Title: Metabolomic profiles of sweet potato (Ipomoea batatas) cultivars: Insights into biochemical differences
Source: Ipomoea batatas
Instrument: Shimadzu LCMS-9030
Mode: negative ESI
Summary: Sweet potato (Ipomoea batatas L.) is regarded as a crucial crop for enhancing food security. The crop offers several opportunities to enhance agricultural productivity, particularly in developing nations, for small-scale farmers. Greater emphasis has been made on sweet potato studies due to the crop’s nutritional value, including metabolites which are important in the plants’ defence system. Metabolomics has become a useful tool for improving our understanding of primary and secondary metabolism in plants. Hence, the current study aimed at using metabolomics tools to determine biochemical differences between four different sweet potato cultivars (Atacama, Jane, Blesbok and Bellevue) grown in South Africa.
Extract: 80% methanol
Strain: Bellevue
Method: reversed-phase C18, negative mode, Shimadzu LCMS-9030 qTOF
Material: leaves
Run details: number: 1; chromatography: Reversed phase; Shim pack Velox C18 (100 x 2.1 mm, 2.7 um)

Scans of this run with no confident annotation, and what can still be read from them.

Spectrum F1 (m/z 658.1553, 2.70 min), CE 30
191.0566, 86 = C7H11O6-;
192.9945, 100;
385.0616, 90 = C12H17O14-
-> Tentative composition C26H32N3O15S-.
Candidates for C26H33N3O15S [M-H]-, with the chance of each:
- NC(CCC(=O)NC(CSc1cc(C=CC(=O)OC2CC(O)(C(=O)O)CC(O)C2O)cc(O)c1O)C(=O)NCC(=O)O)C(=O)O (in silico), p=0.10
- NC(CCC(=O)NC(CSc1c(C=CC(=O)OC2CC(O)(C(=O)O)CC(O)C2O)ccc(O)c1O)C(=O)NCC(=O)O)C(=O)O (in silico), p=0.06
- not listed, p=0.84

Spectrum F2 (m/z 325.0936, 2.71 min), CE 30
117.0021, 19;
117.0350, 67 = C8H5O-;
145.0295, 100 = C9H5O2-
-> Tentative composition C15H17O8-. A better scan would help confirm this.
Candidates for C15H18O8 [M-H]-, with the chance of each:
- O=C(C=Cc1ccc(O)cc1)OC1C(O)C(O)C(O)C(O)C1O, p=0.23
- O=C(C=Cc1ccc(O)cc1)OC1C(O)OC(CO)C(O)C1O, p=0.07
- O=C(C=Cc1ccc(O)cc1)OCC1OC(O)C(O)C(O)C1O, p=0.05
- 3-O-(cis-4-coumaroyl)-glucopyranose, O=C(C=Cc1ccc(O)cc1)OC1C(O)C(O)OC(CO)C1O, p=0.03
- not listed, p=0.62

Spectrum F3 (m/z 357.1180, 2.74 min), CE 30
180.0434, 100 = C9H8O4-•;
195.0659, 26 = C10H11O4-
-> C16H21O9-; most likely C16H22O9 as [M-H]-. No structure assigned.

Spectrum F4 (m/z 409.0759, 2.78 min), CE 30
179.0345, 57 = C9H7O4-;
193.3584, 19;
201.0181, 100
-> [M-H+HCOONa]- of C15H18O9; probably Caffeic acid hexoside, O=C(C=Cc1ccc(O)c(O)c1)OC1OC(CO)C(O)C(O)C1O or a near isomer. Another ion of the same compound would help confirm this.

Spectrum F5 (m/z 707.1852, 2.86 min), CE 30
191.0552, 100 = C7H11O6-;
353.0864, 45 = C16H17O9-
-> Ion formula C32H35O18-; adduct and structure open.
Candidates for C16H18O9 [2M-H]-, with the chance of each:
- Chlorogenic Acid, O=C(C=Cc1ccc(O)c(O)c1)OC1CC(O)(C(=O)O)CC(O)C1O, p=0.30
- not listed, p=0.70

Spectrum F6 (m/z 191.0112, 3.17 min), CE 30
109.0293, 100 = C6H5O2- (loss of CH3ClO2);
127.0408, 94 = C6H7O3- (loss of CHClO)
-> Tentative composition C7H8ClO4-. The spectrum may be mixed.

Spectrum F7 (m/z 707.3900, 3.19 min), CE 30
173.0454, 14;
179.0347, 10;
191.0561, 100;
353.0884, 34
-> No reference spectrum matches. Candidate ion formulas, none certain: C33H60N2O12P- (score 0.11, explains 100%). By mass alone: 173.0454 C7H9O5-. The spectrum may be mixed.

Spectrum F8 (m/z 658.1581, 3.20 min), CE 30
128.0338, 7;
143.0453, 16 = C5H7N2O3-;
167.0148, 4;
191.0558, 100 = C7H11O6-;
192.9968, 73 = C9H5O3S-;
211.0085, 9 = C5H7O9-;
254.0769, 8;
272.0895, 26 = C12H16O7-•;
272.9354, 3;
385.0604, 47;
385.4483, 4;
466.0887, 11;
658.1578, 8 = C26H32N3O15S- (precursor)
-> Tentative composition C26H32N3O15S-.

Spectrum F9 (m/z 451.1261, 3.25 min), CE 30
123.0454, 5 = C7H7O2-;
179.0356, 6 = C9H7O4-;
191.0556, 100 = C7H11O6-;
203.0721, 5 = C12H11O3-;
205.0537, 7;
245.0813, 15 = C14H13O4-;
289.0731, 20
-> [M-H]- of C21H24O11; a weak lead is Catechin-5-O-glucoside, OCC1OC(Oc2cc(O)cc3c2CC(O)C(c2ccc(O)c(O)c2)O3)C(O)C(O)C1O or something close to it. The spectrum may be mixed.
Candidates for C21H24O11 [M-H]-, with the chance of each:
- Catechin 7-O-glucopyranoside, OCC1OC(Oc2cc(O)c3c(c2)OC(c2ccc(O)c(O)c2)C(O)C3)C(O)C(O)C1O, p=0.22
- Catechin-5-O-glucoside, OCC1OC(Oc2cc(O)cc3c2CC(O)C(c2ccc(O)c(O)c2)O3)C(O)C(O)C1O, p=0.10
- Catechin 3-O-glucose, OCC1OC(OC2Cc3c(O)cc(O)cc3OC2c2ccc(O)c(O)c2)C(O)C(O)C1O, p=0.03
- Catechin 3'-glucoside, OCC1OC(Oc2cc(C3Oc4cc(O)cc(O)c4CC3O)ccc2O)C(O)C(O)C1O, p=0.03
- not listed, p=0.62

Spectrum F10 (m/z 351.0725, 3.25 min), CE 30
105.0353, 22 = C7H5O-;
133.0287, 100 = C8H5O2-;
135.0440, 20 = C8H7O2-;
173.0459, 42 = C7H9O5-;
191.0530, 35
-> [M-H]- of C16H16O9; a weak lead is Chlorogenoquinone (Not validated), O=C(C=CC1=CC(=O)C(=O)C=C1)OC1CC(O)(C(=O)O)CC(O)C1O or something close to it. Likely class: Organooxygen compounds.
Candidates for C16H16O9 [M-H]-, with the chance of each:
- Chlorogenoquinone (Not validated), O=C(C=CC1=CC(=O)C(=O)C=C1)OC1CC(O)(C(=O)O)CC(O)C1O, p=0.18
- not listed, p=0.82

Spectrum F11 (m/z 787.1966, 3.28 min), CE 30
299.0192, 16;
300.0288, 11;
462.0836, 26;
625.1407, 92 = C27H29O17-;
625.7145, 6;
787.1953, 100 = C33H39O22- (precursor)
-> [M-H]- of C33H40O22; a weak lead is O=c1c(OC2OC(CO)C(O)C(O)C2OC2OC(CO)C(O)C(O)C2O)c(-c2ccc(O)c(O)c2)oc2cc(OC3OC(CO)C(O)C(O)C3O)cc(O)c12 or something close to it. Likely class: Flavonoids.
Candidates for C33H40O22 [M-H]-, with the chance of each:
- O=c1c(OC2OC(CO)C(O)C(O)C2OC2OC(CO)C(O)C(O)C2O)c(-c2ccc(O)c(O)c2)oc2cc(OC3OC(CO)C(O)C(O)C3O)cc(O)c12, p=0.21
- Herbacetin-3-sophoroside-8--glucoside, O=c1c(OC2OC(CO)C(O)C(O)C2OC2OC(CO)C(O)C(O)C2O)c(-c2ccc(O)cc2)oc2c(OC3OC(CO)C(O)C(O)C3O)c(O)cc(O)c12, p=0.09
- O=c1c(OC2OC(CO)C(OC3OC(CO)C(O)C(O)C3O)C(O)C2O)c(-c2ccc(O)c(O)c2)oc2cc(OC3OC(CO)C(O)C(O)C3O)cc(O)c12, p=0.03
- not listed, p=0.67

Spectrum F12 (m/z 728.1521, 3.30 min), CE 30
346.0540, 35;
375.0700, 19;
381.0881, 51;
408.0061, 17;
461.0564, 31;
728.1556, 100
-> Tentative composition C23H36N7O14P2S-.
Candidates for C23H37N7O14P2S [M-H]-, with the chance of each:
- 3'-dephospho-acetyl-coenzyme A, CC(=O)SCCNC(=O)CCNC(=O)C(O)C(C)(C)COP(=O)(O)OP(=O)(O)OCC1OC(n2cnc3c(N)ncnc32)C(O)C1O, p=0.43
- not listed, p=0.57

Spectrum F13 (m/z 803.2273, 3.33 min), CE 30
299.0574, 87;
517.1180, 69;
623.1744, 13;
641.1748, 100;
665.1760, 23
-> Tentative composition C34H43O22-.

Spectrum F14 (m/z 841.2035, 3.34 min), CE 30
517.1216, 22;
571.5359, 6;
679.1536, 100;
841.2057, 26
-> Tentative composition C36H41O23-. A better scan would help confirm this.

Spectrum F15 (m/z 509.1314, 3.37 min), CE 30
173.0460, 100 = C7H9O5-;
347.1003, 24
-> Ion formula C23H25O13-; adduct and structure open.

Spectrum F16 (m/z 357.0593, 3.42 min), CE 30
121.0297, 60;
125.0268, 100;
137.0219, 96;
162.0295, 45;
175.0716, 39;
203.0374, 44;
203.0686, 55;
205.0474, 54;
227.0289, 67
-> Ion formula C16H14NaO8-; adduct and structure open. Another ion of the same compound would help confirm this.

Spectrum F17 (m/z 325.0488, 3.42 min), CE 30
109.0286, 100 = C6H5O2-;
117.0326, 38;
119.0508, 46 = C8H7O-;
123.0446, 56 = C7H7O2-;
125.0239, 35 = C6H5O3-;
131.8304, 12;
135.0447, 28 = C8H7O2-;
137.0227, 28;
138.0346, 18;
149.0257, 34;
159.0450, 25 = C10H7O2-;
173.0617, 18;
187.0399, 39 = C11H7O3-;
188.0473, 33 = C11H8O3-•;
203.0708, 53 = C12H11O3-;
205.0502, 42 = C11H9O4-;
207.9414, 12;
213.8692, 15;
230.0582, 26 = C13H10O4-•;
245.0820, 48 = C14H13O4- (loss of CHClO2);
262.0038, 10 = C13H7ClO4-•
-> [M+Cl]- of C15H14O6; a weak lead is epicatechin, Oc1cc(O)c2c(c1)OC(c1ccc(O)c(O)c1)C(O)C2 or something close to it.
Candidates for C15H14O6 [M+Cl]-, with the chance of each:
- epicatechin, Oc1cc(O)c2c(c1)OC(c1ccc(O)c(O)c1)C(O)C2, p=0.33
- not listed, p=0.67

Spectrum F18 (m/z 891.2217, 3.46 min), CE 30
339.0522, 6;
446.0857, 8;
501.1040, 4 = C24H21O12-;
729.1686, 100 = C34H33O18-;
891.2266, 17 = C40H43O23- (precursor)
-> C40H43O23-; most likely C40H44O23 as [M-H]-. No structure assigned. Likely class: Flavonoids.

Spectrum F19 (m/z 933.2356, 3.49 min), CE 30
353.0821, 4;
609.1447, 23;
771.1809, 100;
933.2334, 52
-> Tentative composition C42H45O24-.

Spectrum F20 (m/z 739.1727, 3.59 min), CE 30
157.6006, 10;
191.0559, 100 = C7H11O6-;
289.0712, 50 = C15H13O6-;
587.1194, 25 = C31H23O12-
-> Tentative composition C32H35O20-. Another ion of the same compound would help confirm this.

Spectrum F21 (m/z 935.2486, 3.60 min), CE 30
241.0503, 8 = C14H9O4-;
267.0303, 15;
274.8229, 4;
278.7008, 5;
278.7126, 4;
285.0392, 12 = C15H9O6-;
447.0954, 13;
637.1783, 7 = C29H33O16-;
663.1583, 36;
773.1940, 56 = C36H37O19-;
798.5353, 6;
802.1497, 7;
935.2471, 100 = C42H47O24- (precursor)
-> Tentative composition C42H47O24-.
Candidates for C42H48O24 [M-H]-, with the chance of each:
- O=C(C=Cc1ccc(O)c(O)c1)OCC1OC(OC2=Cc3c(cc(O)cc3OC3OC(CO)C(O)C(O)C3O)OC2c2ccc(O)c(O)c2)C(OC2OC(CO)C(O)C(O)C2O)C(O)C1O, p=0.16
- O=C(C=Cc1ccc(O)c(O)c1)OCC1OC(OC2C(OC3=Cc4c(cc(O)cc4OC4OC(CO)C(O)C(O)C4O)OC3c3ccc(O)c(O)c3)OC(CO)C(O)C2O)C(O)C(O)C1O, p=0.08
- O=C(C=Cc1ccc(O)c(OC2OC(CO)C(O)C(O)C2O)c1)OCC1OC(OC2=Cc3c(cc(O)cc3OC3OC(CO)C(O)C(O)C3O)OC2c2ccc(O)c(O)c2)C(O)C(O)C1O, p=0.06
- not listed, p=0.70

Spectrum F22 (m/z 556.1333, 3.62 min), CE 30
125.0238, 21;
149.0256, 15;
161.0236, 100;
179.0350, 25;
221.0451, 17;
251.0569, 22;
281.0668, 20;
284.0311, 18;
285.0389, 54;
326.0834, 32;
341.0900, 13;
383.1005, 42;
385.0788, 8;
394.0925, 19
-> Likely multiply charged ion. Another ion of the same compound would help confirm this.
